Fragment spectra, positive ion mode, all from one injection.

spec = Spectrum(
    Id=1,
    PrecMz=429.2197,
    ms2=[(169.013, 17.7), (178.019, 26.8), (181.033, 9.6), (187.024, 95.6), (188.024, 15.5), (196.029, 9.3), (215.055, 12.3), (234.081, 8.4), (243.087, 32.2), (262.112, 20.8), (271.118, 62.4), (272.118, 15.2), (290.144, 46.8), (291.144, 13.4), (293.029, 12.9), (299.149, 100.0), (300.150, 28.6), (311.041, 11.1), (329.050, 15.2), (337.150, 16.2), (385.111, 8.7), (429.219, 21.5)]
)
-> Formula: undetermined. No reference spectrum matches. It comes off at 12.5 min.

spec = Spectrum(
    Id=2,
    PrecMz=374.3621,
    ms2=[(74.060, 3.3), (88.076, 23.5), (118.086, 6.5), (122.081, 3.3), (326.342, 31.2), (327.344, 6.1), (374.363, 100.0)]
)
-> [M+H]+ of C22H47NO3; a weak lead is N,N-bis(2-hydroxyethyl)octadecan-1-amine oxide, CCCCCCCCCCCCCCCCCC[N+]([O-])(CCO)CCO or something close to it. Likely class: Organonitrogen compounds. (p = 0.57). It comes off at 13.6 min.
Annotated peaks: 374.363: C22H48NO3+ (precursor); 326.342: C21H44NO+ loss of CH4O2; 122.081: C4H12NO3+; 118.086: C5H12NO2+; 88.076: C4H10NO+; 74.060: C3H8NO+
Structure candidates for C22H47NO3 [M+H]+, most likely first: N,N-bis(2-hydroxyethyl)octadecan-1-amine oxide, CCCCCCCCCCCCCCCCCC[N+]([O-])(CCO)CCO (57%); something else (43%)

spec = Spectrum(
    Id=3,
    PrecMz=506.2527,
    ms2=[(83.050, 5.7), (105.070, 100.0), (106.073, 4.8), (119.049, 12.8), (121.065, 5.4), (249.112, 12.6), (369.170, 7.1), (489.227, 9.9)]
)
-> [M+NH4]+ of C30H32O6; a weak lead is Cc1ccc(C2OCC(C3OC(c4ccc(C)cc4)OC4COC(c5ccc(C)cc5)OC43)O2)cc1 or something close to it. (p = 0.51). It comes off at 14.2 min.
Annotated peaks: 489.227: C30H33O6+ loss of NH3; 369.170: C22H25O5+; 249.112: C14H17O4+; 121.065: C8H9O+; 119.049: C8H7O+; 105.070: C8H9+; 83.050: C5H7O+
Structure candidates for C30H32O6 [M+NH4]+, most likely first: Cc1ccc(C2OCC(C3OC(c4ccc(C)cc4)OC4COC(c5ccc(C)cc5)OC43)O2)cc1 (19%); something else (81%)

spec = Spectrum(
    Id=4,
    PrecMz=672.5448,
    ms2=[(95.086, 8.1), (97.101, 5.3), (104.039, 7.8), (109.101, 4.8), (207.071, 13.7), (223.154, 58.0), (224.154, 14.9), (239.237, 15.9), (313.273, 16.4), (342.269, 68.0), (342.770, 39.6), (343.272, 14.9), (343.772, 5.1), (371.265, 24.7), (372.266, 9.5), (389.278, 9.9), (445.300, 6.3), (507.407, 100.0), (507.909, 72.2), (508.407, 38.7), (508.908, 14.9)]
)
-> Low-mass fragments fit 97.101 C7H13+, 95.086 C7H11+. Formula: undetermined. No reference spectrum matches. It comes off at 14.7 min.

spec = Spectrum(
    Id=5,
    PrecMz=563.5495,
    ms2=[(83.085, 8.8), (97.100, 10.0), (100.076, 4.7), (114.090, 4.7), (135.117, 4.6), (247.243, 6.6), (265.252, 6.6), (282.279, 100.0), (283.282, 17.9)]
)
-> Ion formula probably C36H71N2O2+. (p = 0.79). It comes off at 14.8 min.
Annotated peaks: 282.279: C18H36NO+; 265.252: C18H33O+; 247.243: C18H31+; 135.117: C10H15+; 114.090: C6H12NO+; 100.076: C5H10NO+; 97.100: C7H13+; 83.085: C6H11+

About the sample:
Acquired on: impact II
Preparation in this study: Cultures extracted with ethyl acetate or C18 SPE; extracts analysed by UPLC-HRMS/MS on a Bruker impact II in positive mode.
Extract: ethyl acetate
Method: positive mode, impact II
Run type: medium control
Medium: synthetic CF sputum medium (SCFM2)
Data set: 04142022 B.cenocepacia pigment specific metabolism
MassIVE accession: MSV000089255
